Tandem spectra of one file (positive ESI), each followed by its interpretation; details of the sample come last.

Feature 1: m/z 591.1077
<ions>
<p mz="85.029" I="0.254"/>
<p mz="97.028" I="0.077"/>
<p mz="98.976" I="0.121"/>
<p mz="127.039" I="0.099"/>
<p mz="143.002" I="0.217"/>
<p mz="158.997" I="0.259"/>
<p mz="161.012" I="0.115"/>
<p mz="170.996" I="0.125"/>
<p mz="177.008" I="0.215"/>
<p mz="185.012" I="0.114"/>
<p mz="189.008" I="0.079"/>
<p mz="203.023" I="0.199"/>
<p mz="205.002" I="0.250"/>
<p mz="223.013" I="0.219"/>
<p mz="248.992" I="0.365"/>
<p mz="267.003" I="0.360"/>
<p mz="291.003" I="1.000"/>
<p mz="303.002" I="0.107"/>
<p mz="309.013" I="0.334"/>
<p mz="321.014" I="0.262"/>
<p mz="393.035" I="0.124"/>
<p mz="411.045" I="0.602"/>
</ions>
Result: Precursor loses C6H12O6 to 411.045, C12H20O10 to 267.003. Fragments with one fitting formula: 127.039 C6H7O3+, 97.028 C5H5O2+, 85.029 C4H5O2+. Ranked ion formulas (unconfirmed): C15H30N4NaO15P2+, score 0.09. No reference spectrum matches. tR 20 s.

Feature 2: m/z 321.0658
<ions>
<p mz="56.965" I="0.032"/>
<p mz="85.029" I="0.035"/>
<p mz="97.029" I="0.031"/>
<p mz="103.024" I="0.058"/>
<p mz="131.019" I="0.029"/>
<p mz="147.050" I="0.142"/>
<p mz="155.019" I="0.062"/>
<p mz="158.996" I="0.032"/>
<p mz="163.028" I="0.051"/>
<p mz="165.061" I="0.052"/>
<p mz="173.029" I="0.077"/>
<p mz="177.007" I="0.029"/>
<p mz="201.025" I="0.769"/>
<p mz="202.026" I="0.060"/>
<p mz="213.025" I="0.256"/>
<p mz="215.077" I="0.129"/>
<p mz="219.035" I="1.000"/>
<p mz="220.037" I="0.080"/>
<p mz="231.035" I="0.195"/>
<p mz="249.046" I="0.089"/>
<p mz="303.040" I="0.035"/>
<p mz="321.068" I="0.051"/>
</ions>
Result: Likely metal adduct ion. (p = 0.57). tR 21 s.

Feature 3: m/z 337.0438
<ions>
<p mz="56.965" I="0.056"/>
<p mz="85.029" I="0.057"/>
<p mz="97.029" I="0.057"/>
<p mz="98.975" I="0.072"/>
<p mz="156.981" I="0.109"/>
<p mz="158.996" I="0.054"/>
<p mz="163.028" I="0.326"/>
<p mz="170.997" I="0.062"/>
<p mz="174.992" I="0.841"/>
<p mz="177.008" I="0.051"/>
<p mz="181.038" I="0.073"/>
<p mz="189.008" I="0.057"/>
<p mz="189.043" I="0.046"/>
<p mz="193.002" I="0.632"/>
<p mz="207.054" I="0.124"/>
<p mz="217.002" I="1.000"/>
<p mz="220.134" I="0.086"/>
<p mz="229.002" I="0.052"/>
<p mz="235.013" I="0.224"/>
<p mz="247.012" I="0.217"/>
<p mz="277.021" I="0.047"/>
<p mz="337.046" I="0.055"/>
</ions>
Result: Likely metal adduct ion. (p = 0.56). tR 22 s.

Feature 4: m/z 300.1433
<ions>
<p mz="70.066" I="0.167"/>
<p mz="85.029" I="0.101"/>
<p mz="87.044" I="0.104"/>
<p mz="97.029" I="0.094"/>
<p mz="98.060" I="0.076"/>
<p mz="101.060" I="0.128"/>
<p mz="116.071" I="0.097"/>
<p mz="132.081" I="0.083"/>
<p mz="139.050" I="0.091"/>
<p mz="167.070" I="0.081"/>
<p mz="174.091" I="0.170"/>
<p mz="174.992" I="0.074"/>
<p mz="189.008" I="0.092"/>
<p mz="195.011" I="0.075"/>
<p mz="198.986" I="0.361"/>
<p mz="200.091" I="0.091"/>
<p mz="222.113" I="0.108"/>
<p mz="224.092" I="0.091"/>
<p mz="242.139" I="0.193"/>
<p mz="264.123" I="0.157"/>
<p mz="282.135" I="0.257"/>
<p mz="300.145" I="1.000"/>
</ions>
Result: Best ion formula, uncertain: C14H22NO6+. The call may need more than this one scan. (p = 0.59). tR 22 s.
Annotated peaks: 300.145 = C14H22NO6+ (precursor); 282.135 = C14H20NO5+ (loss of H2O); 264.123 = C14H18NO4+ (loss of 2 H2O); 242.139 = C12H20NO4+ (loss of C2H2O2); 224.092 = C11H14NO4+ (loss of C3H8O2); 222.113 = C12H16NO3+ (loss of C2H6O3); 200.091 = C9H14NO4+; 174.091 = C11H12NO+; 167.070 = C9H11O3+; 132.081 = C9H10N+; 116.071 = C5H10NO2+; 101.060 = C5H9O2+; 98.060 = C5H8NO+; 97.029 = C5H5O2+; 87.044 = C4H7O2+; 85.029 = C4H5O2+; 70.066 = C4H8N+

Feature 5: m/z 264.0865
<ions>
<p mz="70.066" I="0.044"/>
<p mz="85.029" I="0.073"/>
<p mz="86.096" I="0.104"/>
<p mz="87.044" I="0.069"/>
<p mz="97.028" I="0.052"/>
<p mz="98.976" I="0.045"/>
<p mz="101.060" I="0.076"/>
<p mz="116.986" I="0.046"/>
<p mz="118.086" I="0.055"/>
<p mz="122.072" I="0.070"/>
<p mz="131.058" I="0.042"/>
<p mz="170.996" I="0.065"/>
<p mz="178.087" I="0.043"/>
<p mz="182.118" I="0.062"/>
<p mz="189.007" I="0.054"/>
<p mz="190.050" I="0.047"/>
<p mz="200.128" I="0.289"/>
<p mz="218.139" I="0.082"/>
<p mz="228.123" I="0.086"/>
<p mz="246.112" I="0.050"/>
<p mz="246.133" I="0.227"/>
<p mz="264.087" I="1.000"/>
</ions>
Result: Precursor loses C3H2O3 to 178.087. Fragments with one fitting formula: 122.072 C6H8N3+, 101.060 C5H9O2+, 97.028 C5H5O2+, 87.044 C4H7O2+, 85.029 C4H5O2+, 70.066 C4H8N+. Often a marker: 70.066 (proline immonium); isomers are possible. No confident formula. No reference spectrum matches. tR 25 s.

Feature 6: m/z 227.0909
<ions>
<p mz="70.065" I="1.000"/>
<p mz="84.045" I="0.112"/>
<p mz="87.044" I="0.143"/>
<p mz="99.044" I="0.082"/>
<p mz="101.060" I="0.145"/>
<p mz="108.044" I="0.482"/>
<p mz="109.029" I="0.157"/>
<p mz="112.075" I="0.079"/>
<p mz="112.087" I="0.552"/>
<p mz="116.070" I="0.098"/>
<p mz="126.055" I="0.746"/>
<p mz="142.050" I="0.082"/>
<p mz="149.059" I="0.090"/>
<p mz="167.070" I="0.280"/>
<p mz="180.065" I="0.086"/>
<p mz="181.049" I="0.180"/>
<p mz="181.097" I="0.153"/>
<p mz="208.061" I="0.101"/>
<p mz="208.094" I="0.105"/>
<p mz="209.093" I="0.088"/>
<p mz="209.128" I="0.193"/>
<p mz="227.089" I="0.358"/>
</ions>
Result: Precursor loses C2H6O to 181.049, C2H4O2 to 167.070. Fragments with one fitting formula: 116.070 C5H10NO2+, 112.087 C5H10N3+, 109.029 C6H5O2+, 108.044 C6H6NO+, 101.060 C5H9O2+, 99.044 C5H7O2+, 87.044 C4H7O2+, 84.045 C4H6NO+, 70.065 C4H8N+. Often a marker: 70.065 (proline immonium); isomers are possible. No confident formula. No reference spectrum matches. tR 29 s.

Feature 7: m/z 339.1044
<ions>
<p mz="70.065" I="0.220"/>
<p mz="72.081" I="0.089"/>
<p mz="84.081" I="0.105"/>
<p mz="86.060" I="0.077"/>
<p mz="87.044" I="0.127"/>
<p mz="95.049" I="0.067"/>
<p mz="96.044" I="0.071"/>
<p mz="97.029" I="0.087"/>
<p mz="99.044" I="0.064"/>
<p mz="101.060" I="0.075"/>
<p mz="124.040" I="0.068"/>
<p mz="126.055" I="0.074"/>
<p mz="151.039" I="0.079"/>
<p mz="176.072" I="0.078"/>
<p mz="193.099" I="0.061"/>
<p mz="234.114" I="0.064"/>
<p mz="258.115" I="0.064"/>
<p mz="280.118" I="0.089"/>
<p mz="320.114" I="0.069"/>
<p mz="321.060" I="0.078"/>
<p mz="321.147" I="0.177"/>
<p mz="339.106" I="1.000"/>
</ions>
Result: Fragments with one fitting formula: 126.055 C6H8NO2+, 124.040 C6H6NO2+, 101.060 C5H9O2+, 97.029 C5H5O2+, 87.044 C4H7O2+, 86.060 C4H8NO+, 84.081 C5H10N+, 72.081 C4H10N+, 70.065 C4H8N+. Often a marker: 84.081 (lysine or pipecolate immonium), 70.065 (proline immonium); isomers are possible. No confident formula. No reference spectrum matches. tR 30 s.

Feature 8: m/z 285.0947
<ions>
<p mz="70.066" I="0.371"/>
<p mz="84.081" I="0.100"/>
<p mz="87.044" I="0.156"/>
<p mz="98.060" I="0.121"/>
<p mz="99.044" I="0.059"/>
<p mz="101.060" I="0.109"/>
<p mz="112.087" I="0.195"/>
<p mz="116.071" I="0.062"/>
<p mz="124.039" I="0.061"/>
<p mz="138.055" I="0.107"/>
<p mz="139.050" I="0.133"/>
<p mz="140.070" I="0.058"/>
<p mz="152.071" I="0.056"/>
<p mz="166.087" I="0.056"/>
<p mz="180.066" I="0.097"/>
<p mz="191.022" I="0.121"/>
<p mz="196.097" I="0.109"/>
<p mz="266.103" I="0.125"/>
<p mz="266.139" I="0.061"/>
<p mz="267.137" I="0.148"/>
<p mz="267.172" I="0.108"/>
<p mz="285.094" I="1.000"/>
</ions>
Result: Fragments with one fitting formula: 152.071 C8H10NO2+, 139.050 C6H7N2O2+, 138.055 C7H8NO2+, 124.039 C6H6NO2+, 116.071 C5H10NO2+, 112.087 C5H10N3+, 101.060 C5H9O2+, 99.044 C5H7O2+, 98.060 C5H8NO+, 87.044 C4H7O2+, 84.081 C5H10N+, 70.066 C4H8N+. Often a marker: 84.081 (lysine or pipecolate immonium), 70.066 (proline immonium); isomers are possible. No confident formula. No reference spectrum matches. tR 30 s.

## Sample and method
Organism: Homo sapiens
Mass spectrometer: Q Exactive
Sample: material: feces; method: C18 RP-UHPLC Q Exactive positive; swab type: S2; extract: 50% methanol
Project: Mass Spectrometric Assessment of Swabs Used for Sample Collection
Keywords: Swab, metabolomics, GNPS, feces
